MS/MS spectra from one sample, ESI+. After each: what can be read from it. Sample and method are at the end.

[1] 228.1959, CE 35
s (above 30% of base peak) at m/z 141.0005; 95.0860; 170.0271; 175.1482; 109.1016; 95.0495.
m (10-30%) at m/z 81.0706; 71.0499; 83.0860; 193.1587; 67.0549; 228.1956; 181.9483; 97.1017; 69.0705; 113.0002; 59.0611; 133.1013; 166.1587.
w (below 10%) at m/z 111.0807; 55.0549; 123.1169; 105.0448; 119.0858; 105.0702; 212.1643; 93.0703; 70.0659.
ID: C13H26NO2+; most likely C13H25NO2 as [M+H]+. No structure assigned. It comes off at 595 s.
Candidates for C13H25NO2 [M+H]+, with the chance of each: 13-aminotridec-8-enoic acid, NCCCCC=CCCCCCCC(=O)O, p=0.33 | something else, p=0.67
Assigned peaks: 55.0549: C4H7+ | 67.0549: C5H7+ | 69.0705: C5H9+ | 70.0659: C4H8N+ | 71.0499: C4H7O+ | 81.0706: C6H9+ | 83.0860: C6H11+ | 93.0703: C7H9+ | 95.0495: C6H7O+ | 95.0860: C7H11+ | 97.1017: C7H13+ | 105.0702: C8H9+ | 109.1016: C8H13+ | 111.0807: C7H11O+ | 119.0858: C9H11+ | 123.1169: C9H15+ | 133.1013: C10H13+ | 166.1587: C11H20N+ | 175.1482: C13H19+ | 193.1587: C13H21O+ | 212.1643: C12H22NO2+ | 228.1956: precursor

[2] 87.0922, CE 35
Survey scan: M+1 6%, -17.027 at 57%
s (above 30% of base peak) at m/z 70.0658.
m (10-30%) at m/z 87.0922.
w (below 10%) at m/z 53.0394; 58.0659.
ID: C4H11N2+; most likely C4H10N2 as [M+H]+. No structure assigned. It comes off at 599 s.
Assigned peaks: 70.0658: C4H8N+ | 87.0922: precursor

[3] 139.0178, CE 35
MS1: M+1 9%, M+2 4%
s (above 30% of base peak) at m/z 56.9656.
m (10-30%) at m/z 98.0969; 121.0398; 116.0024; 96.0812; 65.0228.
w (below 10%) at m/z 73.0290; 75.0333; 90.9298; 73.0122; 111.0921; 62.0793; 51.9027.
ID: Likely calcium adduct ion: CaC4H7N2O+. This scan alone may not settle the call. It comes off at 600 s.

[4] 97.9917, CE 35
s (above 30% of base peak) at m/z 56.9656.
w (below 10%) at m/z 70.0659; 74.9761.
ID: Likely inorganic or metal-containing ion. This scan alone may not settle the call. It comes off at 600 s.

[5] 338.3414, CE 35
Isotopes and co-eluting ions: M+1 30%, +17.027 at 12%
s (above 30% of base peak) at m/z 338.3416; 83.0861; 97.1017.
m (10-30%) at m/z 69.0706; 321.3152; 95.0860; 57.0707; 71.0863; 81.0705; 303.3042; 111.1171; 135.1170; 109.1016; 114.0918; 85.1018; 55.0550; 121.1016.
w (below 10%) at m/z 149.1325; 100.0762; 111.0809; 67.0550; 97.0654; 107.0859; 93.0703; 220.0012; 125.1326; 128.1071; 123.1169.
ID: C22H44NO+; most likely C22H43NO as [M+H]+. No structure assigned. Likely class: Fatty Acyls. It comes off at 601 s.
Assigned peaks: 55.0550: C4H7+ | 57.0707: C4H9+ | 67.0550: C5H7+ | 69.0706: C5H9+ | 71.0863: C5H11+ | 81.0705: C6H9+ | 83.0861: C6H11+ | 85.1018: C6H13+ | 93.0703: C7H9+ | 95.0860: C7H11+ | 97.0654: C6H9O+ | 97.1017: C7H13+ | 100.0762: C5H10NO+ | 107.0859: C8H11+ | 109.1016: C8H13+ | 111.0809: C7H11O+ | 111.1171: C8H15+ | 114.0918: C6H12NO+ | 121.1016: C9H13+ | 123.1169: C9H15+ | 125.1326: C9H17+ | 128.1071: C7H14NO+ | 135.1170: C10H15+ | 149.1325: C11H17+ | 321.3152: C22H41O+ | 338.3416: precursor

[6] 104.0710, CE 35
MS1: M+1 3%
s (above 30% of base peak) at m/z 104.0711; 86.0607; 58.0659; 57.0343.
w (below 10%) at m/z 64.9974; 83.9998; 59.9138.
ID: Likely 3-aminoisobutanoic acid, CC(CN)C(=O)O (C4H9NO2, [M+H]+). It comes off at 602 s.
Candidates for C4H9NO2 [M+H]+, with the chance of each: 3-aminoisobutanoic acid, CC(CN)C(=O)O, p=0.79 | something else, p=0.21
Assigned peaks: 57.0343: C3H5O+ | 58.0659: C3H8N+ | 86.0607: C4H8NO+ | 104.0711: precursor

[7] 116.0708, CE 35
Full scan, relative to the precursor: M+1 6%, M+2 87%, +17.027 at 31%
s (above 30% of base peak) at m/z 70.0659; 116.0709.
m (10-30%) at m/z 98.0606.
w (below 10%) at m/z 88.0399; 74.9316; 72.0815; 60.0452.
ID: Likely Proline, O=C(O)C1CCCN1 (C5H9NO2, [M+H]+). Likely class: Carboxylic acids and derivatives. It comes off at 603 s.
Candidates for C5H9NO2 [M+H]+, with the chance of each: Proline, O=C(O)C1CCCN1, p=0.87 | something else, p=0.13
Assigned peaks: 70.0659: C4H8N+ pyrrolinium (proline/pyrrolidine immonium) | 88.0399: C3H6NO2+ | 98.0606: C5H8NO+ | 116.0709: precursor

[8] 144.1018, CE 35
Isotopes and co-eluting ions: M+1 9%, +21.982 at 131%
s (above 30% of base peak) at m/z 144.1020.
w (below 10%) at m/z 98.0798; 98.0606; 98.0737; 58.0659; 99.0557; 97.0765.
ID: Composition C7H14NO2+; not identified further. It comes off at 604 s.
Assigned peaks: 58.0659: C3H8N+ | 98.0606: C5H8NO+ | 144.1020: precursor

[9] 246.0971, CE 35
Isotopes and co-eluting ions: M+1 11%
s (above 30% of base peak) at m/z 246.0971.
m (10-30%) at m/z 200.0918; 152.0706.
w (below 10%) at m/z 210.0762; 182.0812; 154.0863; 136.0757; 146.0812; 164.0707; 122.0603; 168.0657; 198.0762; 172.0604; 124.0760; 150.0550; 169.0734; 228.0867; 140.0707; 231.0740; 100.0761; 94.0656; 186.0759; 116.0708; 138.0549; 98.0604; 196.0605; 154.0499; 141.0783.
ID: [M+H]+ of C10H15NO6; best candidate, uncertain: Mycosporine glycine, COC1=C(NCC(=O)O)CC(O)(CO)CC1=O. Likely class: Carboxylic acids and derivatives. It comes off at 605 s.
Candidates for C10H15NO6 [M+H]+, with the chance of each: Mycosporine glycine, COC1=C(NCC(=O)O)CC(O)(CO)CC1=O, p=0.53 | something else, p=0.47
Assigned peaks: 94.0656: C6H8N+ | 98.0604: C5H8NO+ | 100.0761: C5H10NO+ | 116.0708: C5H10NO2+ | 122.0603: C7H8NO+ | 124.0760: C7H10NO+ | 136.0757: C8H10NO+ | 138.0549: C7H8NO2+ | 140.0707: C7H10NO2+ | 146.0812: C6H12NO3+ | 150.0550: C8H8NO2+ | 152.0706: C8H10NO2+ | 154.0499: C7H8NO3+ | 154.0863: C8H12NO2+ | 164.0707: C9H10NO2+ | 168.0657: C8H10NO3+ | 169.0734: C8H11NO3+• | 172.0604: C7H10NO4+ | 182.0812: C9H12NO3+ | 186.0759: C8H12NO4+ | 196.0605: C9H10NO4+ | 198.0762: C9H12NO4+ | 200.0918: C9H14NO4+ | 210.0762: C10H12NO4+ | 228.0867: C10H14NO5+ | 231.0740: C9H13NO6+• | 246.0971: precursor

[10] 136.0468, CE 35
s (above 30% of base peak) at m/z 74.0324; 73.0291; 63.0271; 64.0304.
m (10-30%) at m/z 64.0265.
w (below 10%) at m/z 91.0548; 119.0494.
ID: No confident match or formula. The spectrum may be mixed. It comes off at 605 s.

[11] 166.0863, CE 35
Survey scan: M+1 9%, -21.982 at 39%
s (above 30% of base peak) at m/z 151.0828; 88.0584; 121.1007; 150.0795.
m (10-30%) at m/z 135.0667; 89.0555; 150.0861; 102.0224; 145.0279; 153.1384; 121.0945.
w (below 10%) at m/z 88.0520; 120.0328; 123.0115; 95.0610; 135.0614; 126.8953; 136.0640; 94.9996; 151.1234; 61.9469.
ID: Tentative composition C9H12NO2+. Possibly formed in the source. Some main peaks are unassigned, so the spectrum may be mixed. It comes off at 606 s.

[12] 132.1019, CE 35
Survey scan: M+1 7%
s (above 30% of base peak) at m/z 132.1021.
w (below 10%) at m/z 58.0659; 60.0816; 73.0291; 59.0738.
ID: Likely Beta-alanine betaine, C[N+](C)(C)CCC(=O)[O-] or a close isomer (C6H13NO2, [M+H]+). Likely class: Organonitrogen compounds. It comes off at 606 s.
Candidates for C6H13NO2 [M+H]+, with the chance of each: Beta-alanine betaine, C[N+](C)(C)CCC(=O)[O-], p=0.76 | something else, p=0.24
Assigned peaks: 58.0659: C3H8N+ dimethyliminium | 60.0816: C3H10N+ protonated trimethylamine | 73.0291: C3H5O2+ | 132.1021: precursor

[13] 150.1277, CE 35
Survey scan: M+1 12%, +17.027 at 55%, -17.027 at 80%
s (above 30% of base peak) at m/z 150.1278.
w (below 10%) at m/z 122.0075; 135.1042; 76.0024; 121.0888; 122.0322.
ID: Composition C10H16N+; not identified further. It comes off at 607 s.

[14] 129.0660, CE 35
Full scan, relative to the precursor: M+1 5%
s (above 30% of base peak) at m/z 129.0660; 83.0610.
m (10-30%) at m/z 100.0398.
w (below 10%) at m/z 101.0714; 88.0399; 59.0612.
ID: C5H9N2O2+; most likely C5H8N2O2 as [M+H]+. No structure assigned. Likely class: Carboxylic acids and derivatives. It comes off at 607 s.
Candidates for C5H8N2O2 [M+H]+, with the chance of each: 1,2,5,6-tetrahydropyrimidine-6-carboxylic acid, O=C(O)C1CC=NCN1, p=0.10 | 1,2,3,6-tetrahydropyrazine-2-carboxylic acid, O=C(O)C1CN=CCN1, p=0.08 | something else, p=0.82
Assigned peaks: 59.0612: C2H7N2+ | 83.0610: C4H7N2+ | 88.0399: C3H6NO2+ | 100.0398: C4H6NO2+ | 101.0714: C4H9N2O+ | 129.0660: precursor

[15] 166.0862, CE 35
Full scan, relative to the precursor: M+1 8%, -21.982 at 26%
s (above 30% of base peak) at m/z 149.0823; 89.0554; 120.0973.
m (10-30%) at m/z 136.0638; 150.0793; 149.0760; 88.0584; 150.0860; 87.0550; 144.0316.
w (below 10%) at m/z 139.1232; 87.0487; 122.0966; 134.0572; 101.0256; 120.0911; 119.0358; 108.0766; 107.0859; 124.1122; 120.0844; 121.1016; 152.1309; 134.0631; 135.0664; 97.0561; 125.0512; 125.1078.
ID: Tentative composition C9H12NO2+. Some main peaks are unassigned, so the spectrum may be mixed. It comes off at 609 s.

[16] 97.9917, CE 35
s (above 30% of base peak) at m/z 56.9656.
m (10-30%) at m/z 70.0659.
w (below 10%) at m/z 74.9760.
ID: Likely inorganic or metal-containing ion. It comes off at 612 s.

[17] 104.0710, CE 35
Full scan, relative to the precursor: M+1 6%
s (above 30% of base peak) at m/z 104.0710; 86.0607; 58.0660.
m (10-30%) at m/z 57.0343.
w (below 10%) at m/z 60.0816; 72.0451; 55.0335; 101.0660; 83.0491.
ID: Likely 3-aminoisobutanoic acid, CC(CN)C(=O)O (C4H9NO2, [M+H]+). It comes off at 614 s.
Candidates for C4H9NO2 [M+H]+, with the chance of each: 3-aminoisobutanoic acid, CC(CN)C(=O)O, p=0.78 | something else, p=0.22
Assigned peaks: 57.0343: C3H5O+ | 58.0660: C3H8N+ | 60.0816: C3H10N+ | 72.0451: C3H6NO+ | 86.0607: C4H8NO+ | 104.0710: precursor

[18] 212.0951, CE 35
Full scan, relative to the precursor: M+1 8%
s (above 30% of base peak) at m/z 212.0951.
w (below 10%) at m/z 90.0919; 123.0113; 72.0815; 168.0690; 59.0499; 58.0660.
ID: Composition C7H18NO4S+; not identified further. Likely class: Organic sulfonic acids and derivatives. It comes off at 615 s.
Candidates for C7H17NO4S [M+H]+, with the chance of each: C[N+](C)(CCO)CCCS(=O)(=O)[O-], p=0.30 | something else, p=0.70
Assigned peaks: 58.0660: C3H8N+ | 59.0499: C3H7O+ | 72.0815: C4H10N+ | 90.0919: C4H12NO+ | 123.0113: C3H7O3S+ | 168.0690: C5H14NO3S+ | 212.0951: precursor

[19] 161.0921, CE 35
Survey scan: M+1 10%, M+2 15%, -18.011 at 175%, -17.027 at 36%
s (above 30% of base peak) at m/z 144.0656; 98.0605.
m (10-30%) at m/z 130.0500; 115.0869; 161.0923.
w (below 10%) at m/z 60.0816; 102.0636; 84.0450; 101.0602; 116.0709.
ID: [M+H]+ of C6H12N2O3; best candidate, uncertain: 5-amino-2-(methylamino)-5-oxopentanoic acid, CNC(CCC(N)=O)C(=O)O. Likely class: Carboxylic acids and derivatives. It comes off at 616 s.
Candidates for C6H12N2O3 [M+H]+, with the chance of each: 5-amino-2-(methylamino)-5-oxopentanoic acid, CNC(CCC(N)=O)C(=O)O, p=0.68 | something else, p=0.32
Assigned peaks: 60.0816: C3H10N+ | 84.0450: C4H6NO+ | 98.0605: C5H8NO+ | 101.0602: C5H9O2+ | 115.0869: C5H11N2O+ | 116.0709: C5H10NO2+ | 130.0500: C5H8NO3+ | 144.0656: C6H10NO3+ | 161.0923: precursor

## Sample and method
Instrument: Q Exactive
Dose: 90 nM
Time: 24 hours
Material: marine particulate matter on filter
Setting: Puget Sound seawater, 8 m depth, summer
Method: HILIC positive mode DDA
Latitude and longitude as deposited: 48.15 N, 123.01 W
Treatment: 13C7,15N-labelled homarine
Dataset: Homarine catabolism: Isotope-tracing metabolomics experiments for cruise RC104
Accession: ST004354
